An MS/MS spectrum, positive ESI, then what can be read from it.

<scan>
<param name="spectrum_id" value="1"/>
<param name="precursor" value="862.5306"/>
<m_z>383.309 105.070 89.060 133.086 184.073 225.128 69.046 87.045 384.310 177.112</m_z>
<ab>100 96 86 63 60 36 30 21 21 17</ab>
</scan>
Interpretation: Small ions: 133.086 C6H13O3+, 105.070 C8H9+, 89.060 C4H9O2+, 87.045 C4H7O2+, 69.046 C3H5N2+. Often a marker: 133.086 (polyethylene glycol unit), 89.060 (polyethylene glycol unit); isomers are possible. RT = 1011 s

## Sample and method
Organism: Nostoc punctiforme
Instrument: Q Exactive
Preparation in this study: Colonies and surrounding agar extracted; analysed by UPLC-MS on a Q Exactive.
Run details: genotype: pks2 knockout; strain: ATCC 29133 (PCC 73102)
Data set: Nostoc punctiforme ATCC 29133
MassIVE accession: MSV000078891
